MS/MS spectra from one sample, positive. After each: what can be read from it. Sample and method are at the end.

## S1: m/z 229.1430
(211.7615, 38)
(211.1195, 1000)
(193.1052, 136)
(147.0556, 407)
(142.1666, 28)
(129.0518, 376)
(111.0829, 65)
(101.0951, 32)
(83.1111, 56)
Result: The ion is C12H21O4+. A better scan would help confirm this. Much of the strong signal is not assigned to this ion. Elutes at 6.8 min.

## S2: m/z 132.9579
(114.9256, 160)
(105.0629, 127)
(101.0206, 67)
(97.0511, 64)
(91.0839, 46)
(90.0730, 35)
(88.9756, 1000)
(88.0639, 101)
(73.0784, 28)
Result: Reads as inorganic or metal-containing ion. A better scan would help confirm this. Estimated probability 0.73. Elutes at 6.9 min.

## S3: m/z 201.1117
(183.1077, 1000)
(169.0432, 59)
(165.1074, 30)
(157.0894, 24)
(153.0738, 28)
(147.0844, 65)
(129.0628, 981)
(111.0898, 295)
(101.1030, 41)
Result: Tentative composition C10H17O4+. A better scan would help confirm this. Much of the strong signal is not assigned to this ion. Elutes at 6.9 min.

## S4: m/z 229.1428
(211.1331, 1000) (C12H19O3+ (H2O lost))
(193.1492, 130)
(147.0950, 452)
(142.0655, 22)
(141.0954, 51)
(129.0914, 361) (C7H13O2+)
(111.0863, 67)
(101.1138, 33)
(83.1122, 49)
Result: Tentative composition C12H21O4+. Estimated probability 0.57. Elutes at 6.9 min.

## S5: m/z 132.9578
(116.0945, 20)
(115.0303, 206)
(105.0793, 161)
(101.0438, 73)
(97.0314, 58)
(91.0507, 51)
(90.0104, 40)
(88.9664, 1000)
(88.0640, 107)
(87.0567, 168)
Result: Reads as inorganic or metal-containing ion. A better scan would help confirm this. Estimated probability 0.67. Elutes at 6.9 min.

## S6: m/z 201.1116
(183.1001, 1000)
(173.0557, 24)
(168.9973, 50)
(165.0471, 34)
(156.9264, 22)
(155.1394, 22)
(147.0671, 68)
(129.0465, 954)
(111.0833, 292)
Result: Tentative composition C10H17O4+. A better scan would help confirm this. Much of the strong signal is not assigned to this ion. Elutes at 6.9 min.

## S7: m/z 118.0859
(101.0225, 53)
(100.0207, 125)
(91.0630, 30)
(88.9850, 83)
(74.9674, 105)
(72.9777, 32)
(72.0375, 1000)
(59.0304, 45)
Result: Tentative composition C5H12NO2+. A better scan would help confirm this. Much of the strong signal is not assigned to this ion. Elutes at 6.9 min.

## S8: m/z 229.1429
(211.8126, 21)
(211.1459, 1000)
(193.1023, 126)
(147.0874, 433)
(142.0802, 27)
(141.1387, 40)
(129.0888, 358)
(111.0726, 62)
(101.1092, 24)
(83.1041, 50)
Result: Tentative composition C12H21O4+. A better scan would help confirm this. Much of the strong signal is not assigned to this ion. Elutes at 6.9 min.

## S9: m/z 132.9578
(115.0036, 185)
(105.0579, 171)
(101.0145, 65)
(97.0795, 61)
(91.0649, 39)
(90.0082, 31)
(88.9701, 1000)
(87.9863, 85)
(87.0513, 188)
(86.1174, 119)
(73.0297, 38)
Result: Reads as inorganic or metal-containing ion. A better scan would help confirm this. Estimated probability 0.69. Elutes at 6.9 min.

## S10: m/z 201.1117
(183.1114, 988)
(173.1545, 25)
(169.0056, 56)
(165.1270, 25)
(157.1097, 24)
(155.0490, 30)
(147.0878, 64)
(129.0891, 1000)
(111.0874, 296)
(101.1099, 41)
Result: Tentative composition C10H17O4+. A better scan would help confirm this. Much of the strong signal is not assigned to this ion. Elutes at 6.9 min.

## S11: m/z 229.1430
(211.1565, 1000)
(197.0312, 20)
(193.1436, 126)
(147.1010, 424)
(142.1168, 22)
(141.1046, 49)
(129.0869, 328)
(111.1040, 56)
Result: Tentative composition C12H21O4+. A better scan would help confirm this. Much of the strong signal is not assigned to this ion. Elutes at 6.9 min.

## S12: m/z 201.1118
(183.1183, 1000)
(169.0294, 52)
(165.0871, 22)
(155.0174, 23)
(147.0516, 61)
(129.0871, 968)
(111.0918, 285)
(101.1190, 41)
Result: Tentative composition C10H17O4+. A better scan would help confirm this. Much of the strong signal is not assigned to this ion. Elutes at 6.9 min.

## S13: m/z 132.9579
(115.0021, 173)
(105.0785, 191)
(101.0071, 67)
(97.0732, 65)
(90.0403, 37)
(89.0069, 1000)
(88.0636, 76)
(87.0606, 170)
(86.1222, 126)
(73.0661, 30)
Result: Reads as inorganic or metal-containing ion. A better scan would help confirm this. Estimated probability 0.74. Elutes at 6.9 min.

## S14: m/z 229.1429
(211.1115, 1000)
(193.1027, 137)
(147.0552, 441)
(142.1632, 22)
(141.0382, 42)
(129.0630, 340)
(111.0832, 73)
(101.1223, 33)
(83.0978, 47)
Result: The ion is C12H21O4+. A better scan would help confirm this. Much of the strong signal is not assigned to this ion. Elutes at 6.9 min.

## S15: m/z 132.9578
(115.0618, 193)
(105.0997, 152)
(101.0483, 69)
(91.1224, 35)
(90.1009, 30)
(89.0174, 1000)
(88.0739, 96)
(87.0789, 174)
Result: Reads as inorganic or metal-containing ion. A better scan would help confirm this. Estimated probability 0.69. Elutes at 6.9 min.

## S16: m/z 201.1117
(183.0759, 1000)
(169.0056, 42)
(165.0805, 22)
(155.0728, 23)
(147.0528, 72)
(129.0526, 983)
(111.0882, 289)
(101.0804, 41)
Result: Tentative composition C10H17O4+. A better scan would help confirm this. Much of the strong signal is not assigned to this ion. Elutes at 6.9 min.

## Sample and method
Organism or sample type: Homo sapiens
MS platform: LTQ Orbitrap Velos (Thermo Scientific)
Material: maternal plasma
Study: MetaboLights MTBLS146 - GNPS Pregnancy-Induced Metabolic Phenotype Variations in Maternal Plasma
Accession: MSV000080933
